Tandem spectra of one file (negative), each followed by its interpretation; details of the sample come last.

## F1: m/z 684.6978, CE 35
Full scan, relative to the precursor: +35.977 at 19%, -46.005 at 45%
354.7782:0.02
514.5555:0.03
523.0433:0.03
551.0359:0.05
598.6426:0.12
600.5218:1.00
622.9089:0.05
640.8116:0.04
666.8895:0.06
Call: Reads as inorganic or metal-containing ion. Eluted at 11.4 min.

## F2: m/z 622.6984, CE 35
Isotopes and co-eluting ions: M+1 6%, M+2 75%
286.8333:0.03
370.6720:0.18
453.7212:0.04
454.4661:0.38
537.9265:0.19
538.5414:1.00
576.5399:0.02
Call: Reads as inorganic or metal-containing ion. Eluted at 11.5 min.

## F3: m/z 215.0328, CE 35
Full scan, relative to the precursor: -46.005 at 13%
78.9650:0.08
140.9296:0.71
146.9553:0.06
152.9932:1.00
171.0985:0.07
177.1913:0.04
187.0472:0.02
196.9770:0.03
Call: Best ion formula, uncertain: C5H12O7P-. A better scan would help confirm this. Some main peaks are unassigned, so the spectrum may be mixed. Eluted at 11.7 min.

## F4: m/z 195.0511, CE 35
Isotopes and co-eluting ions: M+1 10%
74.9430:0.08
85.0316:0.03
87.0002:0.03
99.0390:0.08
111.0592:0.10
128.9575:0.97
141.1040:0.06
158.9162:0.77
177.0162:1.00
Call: Best ion formula, uncertain: C6H11O7-. A better scan would help confirm this. Some main peaks are unassigned, so the spectrum may be mixed. Eluted at 12.0 min.

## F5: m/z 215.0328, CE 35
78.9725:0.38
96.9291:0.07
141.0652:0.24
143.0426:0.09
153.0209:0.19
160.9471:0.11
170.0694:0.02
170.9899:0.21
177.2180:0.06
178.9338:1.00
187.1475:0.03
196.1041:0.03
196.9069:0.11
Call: Best ion formula, uncertain: C5H12O7P-. A better scan would help confirm this. Some main peaks are unassigned, so the spectrum may be mixed. The spectrum may be mixed. Eluted at 12.0 min.

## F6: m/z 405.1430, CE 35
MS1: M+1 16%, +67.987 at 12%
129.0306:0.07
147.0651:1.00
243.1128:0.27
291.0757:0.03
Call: No confident match or formula. Eluted at 12.1 min.

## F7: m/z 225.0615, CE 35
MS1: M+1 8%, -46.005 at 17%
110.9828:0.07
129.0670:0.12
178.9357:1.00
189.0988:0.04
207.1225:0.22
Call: Best ion formula, uncertain: C7H13O8-. Some main peaks are unassigned, so the spectrum may be mixed. Eluted at 12.2 min.

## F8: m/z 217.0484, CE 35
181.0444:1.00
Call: Best ion formula, uncertain: C6H14ClO6-. Another ion of the same compound would help confirm this. Some main peaks are unassigned, so the spectrum may be mixed. The spectrum may be mixed. Eluted at 12.2 min.

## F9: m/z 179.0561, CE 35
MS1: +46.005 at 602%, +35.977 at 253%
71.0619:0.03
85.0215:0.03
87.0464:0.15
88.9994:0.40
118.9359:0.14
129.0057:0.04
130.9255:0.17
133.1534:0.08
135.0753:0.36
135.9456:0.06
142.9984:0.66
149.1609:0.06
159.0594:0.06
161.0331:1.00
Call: Best ion formula, uncertain: C6H11O6-. Some main peaks are unassigned, so the spectrum may be mixed. Eluted at 12.2 min.

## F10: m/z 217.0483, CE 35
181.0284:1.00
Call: Best ion formula, uncertain: C6H14ClO6-. Another ion of the same compound would help confirm this. The spectrum may be mixed. Eluted at 12.2 min.

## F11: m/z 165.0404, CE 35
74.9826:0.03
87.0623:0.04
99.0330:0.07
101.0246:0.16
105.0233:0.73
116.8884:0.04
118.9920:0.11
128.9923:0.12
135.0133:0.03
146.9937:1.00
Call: Best ion formula, uncertain: C5H9O6-. Some main peaks are unassigned, so the spectrum may be mixed. Eluted at 12.2 min.

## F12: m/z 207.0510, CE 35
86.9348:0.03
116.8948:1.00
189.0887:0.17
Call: Best ion formula, uncertain: C7H11O7-. Another ion of the same compound would help confirm this. Some main peaks are unassigned, so the spectrum may be mixed. The spectrum may be mixed. Eluted at 12.3 min.

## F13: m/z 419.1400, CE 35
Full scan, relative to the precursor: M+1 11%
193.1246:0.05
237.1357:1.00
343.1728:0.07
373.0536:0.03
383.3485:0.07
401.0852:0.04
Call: Ranked ion formulas (unconfirmed): C19H23N4O5S- (51% of fragment height). Eluted at 12.3 min.

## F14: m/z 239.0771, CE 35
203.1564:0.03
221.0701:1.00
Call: Best ion formula, uncertain: C8H15O8-. Eluted at 12.3 min.

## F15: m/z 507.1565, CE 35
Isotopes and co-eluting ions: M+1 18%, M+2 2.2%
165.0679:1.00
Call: Ranked ion formulas (unconfirmed): C28H25F2N2O3S- (93% of fragment height); C21H33O10P2- (93% of fragment height). Eluted at 12.7 min.

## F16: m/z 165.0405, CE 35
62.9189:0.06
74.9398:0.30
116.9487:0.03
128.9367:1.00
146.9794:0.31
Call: Best ion formula, uncertain: C5H9O6-. Some main peaks are unassigned, so the spectrum may be mixed. The spectrum may be mixed. Eluted at 12.7 min.

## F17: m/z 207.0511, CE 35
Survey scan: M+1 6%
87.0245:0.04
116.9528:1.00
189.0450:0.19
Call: Best ion formula, uncertain: C7H11O7-. A better scan would help confirm this. Some main peaks are unassigned, so the spectrum may be mixed. Eluted at 12.8 min.

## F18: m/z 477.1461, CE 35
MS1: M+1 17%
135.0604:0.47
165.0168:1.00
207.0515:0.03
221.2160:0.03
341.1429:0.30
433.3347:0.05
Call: Ranked ion formulas (unconfirmed): C24H24F3N2O3S- (86% of fragment height). The first would be C24H25F3N2O3S as [M-H]-. Assuming C24H24F3N2O3S-: fragments: 165.0168 C6H4F3O2-, 135.0604 C4H11N2OS-. Eluted at 12.9 min.

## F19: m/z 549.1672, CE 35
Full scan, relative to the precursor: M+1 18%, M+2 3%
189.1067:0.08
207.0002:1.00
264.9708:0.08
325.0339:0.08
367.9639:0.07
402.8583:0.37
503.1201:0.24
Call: Best ion formula, uncertain: C19H33O18-. A better scan would help confirm this. Eluted at 12.9 min.
Fragment ions: m/z 207.0002 C2H7O11-

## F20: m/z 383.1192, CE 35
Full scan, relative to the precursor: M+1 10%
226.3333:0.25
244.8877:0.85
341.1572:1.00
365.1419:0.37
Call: Best ion formula, uncertain: C14H23O12-. Another ion of the same compound would help confirm this. Some main peaks are unassigned, so the spectrum may be mixed. Eluted at 13.4 min.

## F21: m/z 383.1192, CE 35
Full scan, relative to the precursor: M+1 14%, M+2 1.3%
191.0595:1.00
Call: Best ion formula, uncertain: C14H23O12-. Another ion of the same compound would help confirm this. Some main peaks are unassigned, so the spectrum may be mixed. Eluted at 13.4 min.

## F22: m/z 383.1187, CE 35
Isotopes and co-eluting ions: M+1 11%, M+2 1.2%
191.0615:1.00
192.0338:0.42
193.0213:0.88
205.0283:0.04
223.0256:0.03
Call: Best ion formula, uncertain: C14H23O12-. Another ion of the same compound would help confirm this. Some main peaks are unassigned, so the spectrum may be mixed. Eluted at 13.5 min.

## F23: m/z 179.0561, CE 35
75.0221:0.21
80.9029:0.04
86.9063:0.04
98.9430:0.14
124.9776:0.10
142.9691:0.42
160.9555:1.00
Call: Best ion formula, uncertain: C6H11O6-. Some main peaks are unassigned, so the spectrum may be mixed. Eluted at 13.7 min.

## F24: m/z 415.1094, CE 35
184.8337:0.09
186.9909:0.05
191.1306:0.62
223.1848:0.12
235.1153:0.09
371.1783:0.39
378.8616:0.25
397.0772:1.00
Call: Tentatively Amosulalol, COc1ccccc1OCCNCC(O)c1ccc(C)c(S(N)(=O)=O)c1 (C18H24N2O5S, [M+Cl]-). Eluted at 13.7 min.
Ranked candidates for C18H24N2O5S [M+Cl]-: Amosulalol, COc1ccccc1OCCNCC(O)c1ccc(C)c(S(N)(=O)=O)c1, p=56% | other, p=44%
Fragment ions: m/z 186.9909 C6H4ClN2O3- | m/z 191.1306 C12H17NO-• | m/z 235.1153 C14H19OS- | m/z 397.0772 C18H20ClNO5S-•

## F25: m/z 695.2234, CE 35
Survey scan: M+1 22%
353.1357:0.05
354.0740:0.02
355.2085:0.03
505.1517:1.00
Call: Ranked ion formulas (unconfirmed): C38H35N2O11- (92% of fragment height). Eluted at 13.8 min.

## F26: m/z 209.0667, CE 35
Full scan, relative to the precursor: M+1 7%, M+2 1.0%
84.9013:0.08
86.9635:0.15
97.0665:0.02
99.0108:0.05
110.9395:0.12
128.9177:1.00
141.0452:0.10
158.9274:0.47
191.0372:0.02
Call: Best ion formula, uncertain: C7H13O7-. Some main peaks are unassigned, so the spectrum may be mixed. Eluted at 13.9 min.

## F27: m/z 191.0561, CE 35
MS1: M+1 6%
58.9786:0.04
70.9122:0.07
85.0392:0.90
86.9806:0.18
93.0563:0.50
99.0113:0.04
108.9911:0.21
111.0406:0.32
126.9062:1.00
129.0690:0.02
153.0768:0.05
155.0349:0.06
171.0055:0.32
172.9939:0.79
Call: Best ion formula, uncertain: C7H11O6-. Some main peaks are unassigned, so the spectrum may be mixed. Eluted at 13.9 min.

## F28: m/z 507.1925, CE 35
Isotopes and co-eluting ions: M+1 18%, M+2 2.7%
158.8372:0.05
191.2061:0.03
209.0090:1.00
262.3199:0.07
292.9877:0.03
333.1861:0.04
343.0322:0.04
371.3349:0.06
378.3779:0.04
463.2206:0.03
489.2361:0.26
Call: Best ion formula, uncertain: C18H35O16-. Eluted at 13.9 min.
Fragment ions: m/z 209.0090 C9H5O6-

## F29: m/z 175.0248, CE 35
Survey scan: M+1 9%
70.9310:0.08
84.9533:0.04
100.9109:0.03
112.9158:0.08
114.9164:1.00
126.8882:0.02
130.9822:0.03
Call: Best ion formula, uncertain: C6H7O6-. A better scan would help confirm this. Some main peaks are unassigned, so the spectrum may be mixed. Eluted at 14.0 min.

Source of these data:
Listed for the study as a whole: Petroselinum crispum, blank sample
Instrument: LTQ-FT (Thermo Fisher Scientific)
Sample: organism: Petroselinum crispum; tissue: shoot; cultivar: Paramount
Data set: LC-MS analysis of parsley
